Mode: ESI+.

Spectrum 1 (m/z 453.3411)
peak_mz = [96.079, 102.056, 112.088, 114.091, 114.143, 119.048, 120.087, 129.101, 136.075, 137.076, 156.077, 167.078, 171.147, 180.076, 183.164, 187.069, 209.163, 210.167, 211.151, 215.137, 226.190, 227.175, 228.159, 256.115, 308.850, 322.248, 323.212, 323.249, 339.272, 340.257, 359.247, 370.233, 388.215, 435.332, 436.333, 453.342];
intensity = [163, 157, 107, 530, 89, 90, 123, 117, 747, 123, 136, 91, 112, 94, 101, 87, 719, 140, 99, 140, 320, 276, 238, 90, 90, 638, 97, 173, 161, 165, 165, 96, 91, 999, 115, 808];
annotation = ["C6H10N+", "C4H8NO2+", "", "C6H12NO+", "", "", "", "C6H13N2O+", "C8H10NO+", "", "", "", "", "C8H10N3O2+", "", "", "C12H21N2O+", "", "", "C10H19N2O3+", "C12H24N3O+", "C12H23N2O2+", "C12H22NO3+", "", "", "C18H32N3O2+", "", "", "C18H35N4O2+", "C18H34N3O3+", "", "", "", "C24H43N4O3+", "", "C24H45N4O4+ (precursor)"]
The ion is C24H45N4O4+. A better scan would help confirm this. (p = 0.95). Observed at 3.8 min.

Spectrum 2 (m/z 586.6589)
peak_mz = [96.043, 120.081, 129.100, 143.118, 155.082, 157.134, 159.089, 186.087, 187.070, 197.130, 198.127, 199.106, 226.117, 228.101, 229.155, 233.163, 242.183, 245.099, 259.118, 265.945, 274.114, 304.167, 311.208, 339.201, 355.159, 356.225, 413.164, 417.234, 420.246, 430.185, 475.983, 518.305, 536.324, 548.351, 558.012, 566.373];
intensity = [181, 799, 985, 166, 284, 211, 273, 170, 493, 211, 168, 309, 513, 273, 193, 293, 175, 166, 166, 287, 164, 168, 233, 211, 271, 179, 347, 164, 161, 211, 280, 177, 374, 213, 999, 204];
Small ions: 157.134 C8H17N2O+, 143.118 C7H15N2O+, 120.081 C8H10N+. Possible markers: 120.081 (phenylalanine immonium). Observed at 4.5 min.

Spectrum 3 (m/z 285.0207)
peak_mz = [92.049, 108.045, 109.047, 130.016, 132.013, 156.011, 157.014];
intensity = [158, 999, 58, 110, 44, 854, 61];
annotation = ["C6H6N+", "C6H6NO+", "", "C4H5ClN3+", "", "C6H6NO2S+", ""]
Likely Sulfachloropyridazine, Nc1ccc(S(=O)(=O)Nc2ccc(Cl)nn2)cc1 (C10H9ClN4O2S, [M+H]+). (p = 0.78). Observed at 3.6 min.
Ranked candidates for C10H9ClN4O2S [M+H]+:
78% Sulfachloropyridazine, Nc1ccc(S(=O)(=O)Nc2ccc(Cl)nn2)cc1
4% Sulfaclozine, Nc1ccc(S(=O)(=O)Nc2cncc(Cl)n2)cc1
18% none of these

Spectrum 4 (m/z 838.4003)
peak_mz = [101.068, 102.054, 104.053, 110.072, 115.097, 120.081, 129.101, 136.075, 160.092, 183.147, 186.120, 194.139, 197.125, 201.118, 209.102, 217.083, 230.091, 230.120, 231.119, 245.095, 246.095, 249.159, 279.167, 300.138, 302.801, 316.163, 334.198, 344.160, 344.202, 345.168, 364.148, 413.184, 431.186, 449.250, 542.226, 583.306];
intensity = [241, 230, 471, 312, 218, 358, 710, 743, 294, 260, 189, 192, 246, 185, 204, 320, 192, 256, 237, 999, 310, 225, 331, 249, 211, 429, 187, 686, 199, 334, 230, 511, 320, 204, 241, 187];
Small ions: 120.081 C8H10N+, 102.054 C4H8NO2+. Possible markers: 120.081 (phenylalanine immonium). Observed at 5.9 min.

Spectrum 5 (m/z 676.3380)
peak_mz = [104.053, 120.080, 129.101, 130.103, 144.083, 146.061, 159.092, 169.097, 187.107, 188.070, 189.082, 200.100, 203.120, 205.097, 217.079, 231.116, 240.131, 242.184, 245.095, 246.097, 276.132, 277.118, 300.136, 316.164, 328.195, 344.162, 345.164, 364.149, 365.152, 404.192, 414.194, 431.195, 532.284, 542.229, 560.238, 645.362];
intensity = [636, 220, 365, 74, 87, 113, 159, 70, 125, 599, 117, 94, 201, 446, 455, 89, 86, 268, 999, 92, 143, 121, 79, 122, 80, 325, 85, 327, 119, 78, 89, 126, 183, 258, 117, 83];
Unknown. Observed at 6.4 min.

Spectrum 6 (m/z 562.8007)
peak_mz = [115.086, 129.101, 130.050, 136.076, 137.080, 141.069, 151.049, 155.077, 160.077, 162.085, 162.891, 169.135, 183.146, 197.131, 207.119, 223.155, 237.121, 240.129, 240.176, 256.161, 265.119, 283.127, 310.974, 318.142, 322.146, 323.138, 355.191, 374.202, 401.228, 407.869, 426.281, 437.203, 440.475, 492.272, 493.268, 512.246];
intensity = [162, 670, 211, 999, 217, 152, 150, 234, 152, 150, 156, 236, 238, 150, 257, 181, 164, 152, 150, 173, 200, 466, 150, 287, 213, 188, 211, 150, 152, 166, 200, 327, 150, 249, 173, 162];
Small ions: 115.086 C5H11N2O+. Observed at 3.6 min.

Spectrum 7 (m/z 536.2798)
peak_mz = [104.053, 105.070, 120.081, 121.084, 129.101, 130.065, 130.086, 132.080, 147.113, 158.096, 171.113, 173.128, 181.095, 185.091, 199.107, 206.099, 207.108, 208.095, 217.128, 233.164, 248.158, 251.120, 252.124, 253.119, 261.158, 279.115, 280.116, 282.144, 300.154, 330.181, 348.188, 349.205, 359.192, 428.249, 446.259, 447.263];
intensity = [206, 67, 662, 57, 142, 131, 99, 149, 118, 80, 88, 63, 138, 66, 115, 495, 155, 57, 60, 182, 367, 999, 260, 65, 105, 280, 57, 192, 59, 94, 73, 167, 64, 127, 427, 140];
Small ions: 158.096 C11H12N+, 130.065 C9H8N+, 120.081 C8H10N+, 105.070 C8H9+. Possible markers: 120.081 (phenylalanine immonium). Observed at 4.7 min.

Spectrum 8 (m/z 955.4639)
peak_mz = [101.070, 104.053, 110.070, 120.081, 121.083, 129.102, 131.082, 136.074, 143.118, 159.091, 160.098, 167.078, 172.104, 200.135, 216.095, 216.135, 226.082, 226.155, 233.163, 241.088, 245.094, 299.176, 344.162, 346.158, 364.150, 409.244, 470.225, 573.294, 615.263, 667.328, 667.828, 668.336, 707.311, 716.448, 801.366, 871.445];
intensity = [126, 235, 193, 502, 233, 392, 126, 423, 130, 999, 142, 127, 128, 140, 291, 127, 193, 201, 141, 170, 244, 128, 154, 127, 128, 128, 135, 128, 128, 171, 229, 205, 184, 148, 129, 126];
Small ions: 143.118 C7H15N2O+, 120.081 C8H10N+, 101.070 C4H9N2O+. Possible markers: 120.081 (phenylalanine immonium). Observed at 6.6 min.

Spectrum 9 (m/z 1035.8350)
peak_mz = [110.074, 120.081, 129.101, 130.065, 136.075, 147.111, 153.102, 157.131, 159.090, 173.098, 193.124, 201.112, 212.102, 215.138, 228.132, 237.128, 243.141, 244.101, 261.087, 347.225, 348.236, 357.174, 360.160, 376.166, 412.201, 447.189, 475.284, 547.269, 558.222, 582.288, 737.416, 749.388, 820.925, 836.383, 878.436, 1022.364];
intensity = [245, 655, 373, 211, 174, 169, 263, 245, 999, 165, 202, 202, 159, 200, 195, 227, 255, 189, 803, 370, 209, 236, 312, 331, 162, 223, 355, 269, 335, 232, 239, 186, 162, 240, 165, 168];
Small ions: 130.065 C9H8N+, 120.081 C8H10N+. Possible markers: 130.065 (indole methylene), 120.081 (phenylalanine immonium). Observed at 6.3 min.

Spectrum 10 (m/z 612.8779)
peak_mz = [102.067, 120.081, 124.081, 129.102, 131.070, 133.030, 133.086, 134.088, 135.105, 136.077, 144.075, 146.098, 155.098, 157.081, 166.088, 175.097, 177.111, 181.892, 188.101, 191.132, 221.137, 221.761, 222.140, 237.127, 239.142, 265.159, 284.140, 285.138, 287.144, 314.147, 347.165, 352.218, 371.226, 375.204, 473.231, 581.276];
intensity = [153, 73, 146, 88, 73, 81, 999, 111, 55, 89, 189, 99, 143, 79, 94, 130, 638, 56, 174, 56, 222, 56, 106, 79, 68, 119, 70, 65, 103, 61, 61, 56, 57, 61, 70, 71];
Small ions: 144.075 C5H10N3O2+, 120.081 C8H10N+. Observed at 5.1 min.

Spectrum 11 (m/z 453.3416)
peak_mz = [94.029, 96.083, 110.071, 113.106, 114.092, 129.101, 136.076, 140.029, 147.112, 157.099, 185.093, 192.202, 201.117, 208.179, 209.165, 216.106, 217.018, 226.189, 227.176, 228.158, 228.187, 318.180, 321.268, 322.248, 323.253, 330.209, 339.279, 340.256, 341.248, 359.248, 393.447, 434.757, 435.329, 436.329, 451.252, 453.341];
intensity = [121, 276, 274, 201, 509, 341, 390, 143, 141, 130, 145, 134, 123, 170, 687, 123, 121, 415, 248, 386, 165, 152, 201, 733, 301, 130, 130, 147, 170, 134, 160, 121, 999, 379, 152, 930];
annotation = ["C5H4NO+", "", "C5H8N3+", "C6H13N2+", "C6H12NO+", "C6H13N2O+", "C8H10NO+", "", "C6H15N2O2+", "", "C8H13N2O3+", "", "", "C12H22N3+", "C12H21N2O+", "", "", "C12H24N3O+", "C12H23N2O2+", "C12H22NO3+", "", "", "", "C18H32N3O2+", "", "", "C23H35N2+", "C18H34N3O3+", "", "", "", "", "C24H43N4O3+", "", "", "C24H45N4O4+ (precursor)"]
The ion is C24H45N4O4+. A better scan would help confirm this. (p = 0.92). Observed at 3.7 min.

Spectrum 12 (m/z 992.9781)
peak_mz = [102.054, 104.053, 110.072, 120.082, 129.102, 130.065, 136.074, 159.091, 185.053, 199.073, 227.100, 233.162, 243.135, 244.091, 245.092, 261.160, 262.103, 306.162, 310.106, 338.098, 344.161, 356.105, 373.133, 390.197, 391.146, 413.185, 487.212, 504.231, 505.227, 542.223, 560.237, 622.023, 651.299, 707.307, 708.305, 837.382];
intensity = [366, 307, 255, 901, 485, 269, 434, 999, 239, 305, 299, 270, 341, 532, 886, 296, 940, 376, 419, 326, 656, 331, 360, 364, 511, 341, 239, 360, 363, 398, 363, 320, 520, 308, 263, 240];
Small ions: 130.065 C9H8N+, 102.054 C4H8NO2+. Possible markers: 130.065 (indole methylene). Observed at 6.9 min.

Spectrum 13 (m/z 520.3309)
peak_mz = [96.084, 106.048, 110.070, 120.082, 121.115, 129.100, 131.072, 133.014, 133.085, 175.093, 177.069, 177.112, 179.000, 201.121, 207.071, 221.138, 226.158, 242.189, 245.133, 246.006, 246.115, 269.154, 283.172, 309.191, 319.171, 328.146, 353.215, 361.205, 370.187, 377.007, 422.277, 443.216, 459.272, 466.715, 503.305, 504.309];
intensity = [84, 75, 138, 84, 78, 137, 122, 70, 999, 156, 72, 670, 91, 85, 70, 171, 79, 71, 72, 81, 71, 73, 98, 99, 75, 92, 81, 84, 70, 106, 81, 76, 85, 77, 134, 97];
annotation = ["", "", "", "", "", "", "", "C4H5O5+", "C6H13O3+", "", "C14H9+", "C8H17O4+", "", "", "", "C10H21O5+", "C16H20N+", "C17H24N+", "C19H17+", "", "", "C18H21O2+", "C12H27O7+", "", "", "", "", "", "", "", "", "", "", "", "C22H47O12+", ""]
Likely undecaethylene glycol, OCCOCCOCCOCCOCCOCCOCCOCCOCCOCCOCCO (C22H46O12, [M+NH4]+). A better scan would help confirm this. (p = 0.73). Observed at 3.6 min.
Ranked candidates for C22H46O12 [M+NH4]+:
73% undecaethylene glycol, OCCOCCOCCOCCOCCOCCOCCOCCOCCOCCOCCO
27% none of these

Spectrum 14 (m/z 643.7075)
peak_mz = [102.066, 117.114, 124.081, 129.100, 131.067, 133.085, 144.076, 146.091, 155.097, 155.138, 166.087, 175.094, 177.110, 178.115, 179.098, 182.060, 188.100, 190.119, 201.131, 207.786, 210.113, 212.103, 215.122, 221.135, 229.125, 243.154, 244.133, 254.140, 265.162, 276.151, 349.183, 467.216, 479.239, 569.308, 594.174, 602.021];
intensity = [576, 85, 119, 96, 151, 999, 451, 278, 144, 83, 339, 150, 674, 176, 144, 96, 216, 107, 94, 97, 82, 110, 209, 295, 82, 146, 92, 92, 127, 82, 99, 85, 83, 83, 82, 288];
Small ions: 146.091 C5H12N3O2+, 117.114 C4H13N4+. Observed at 5.6 min.

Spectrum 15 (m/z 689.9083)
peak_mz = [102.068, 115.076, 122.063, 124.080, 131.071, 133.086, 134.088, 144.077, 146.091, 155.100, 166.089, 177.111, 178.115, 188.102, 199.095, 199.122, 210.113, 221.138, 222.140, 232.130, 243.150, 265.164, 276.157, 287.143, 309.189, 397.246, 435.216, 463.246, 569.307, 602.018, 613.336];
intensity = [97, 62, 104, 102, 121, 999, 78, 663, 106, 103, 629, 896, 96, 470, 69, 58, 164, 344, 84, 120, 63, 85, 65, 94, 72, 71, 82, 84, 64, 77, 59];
Small ions: 146.091 C5H12N3O2+, 115.076 C6H11O2+. Observed at 5.2 min.

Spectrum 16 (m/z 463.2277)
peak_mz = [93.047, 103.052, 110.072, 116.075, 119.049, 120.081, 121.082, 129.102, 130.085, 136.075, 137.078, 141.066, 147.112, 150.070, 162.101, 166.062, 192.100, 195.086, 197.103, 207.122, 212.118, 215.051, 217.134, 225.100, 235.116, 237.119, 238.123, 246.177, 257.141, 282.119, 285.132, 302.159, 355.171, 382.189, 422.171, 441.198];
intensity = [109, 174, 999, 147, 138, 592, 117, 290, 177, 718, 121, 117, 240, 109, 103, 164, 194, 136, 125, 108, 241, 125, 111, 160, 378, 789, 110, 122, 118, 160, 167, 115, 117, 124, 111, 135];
Tentative formulas, best first: C20H35N2O10+ (score 0.15, explains 89%). Small ions: 120.081 C8H10N+. Possible markers: 120.081 (phenylalanine immonium). Observed at 4.3 min.

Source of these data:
Organism or sample type: Homo sapiens
Instrument: maXis
Method: aqueous extract, maXis
Material: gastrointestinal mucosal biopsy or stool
Study: Human dataset
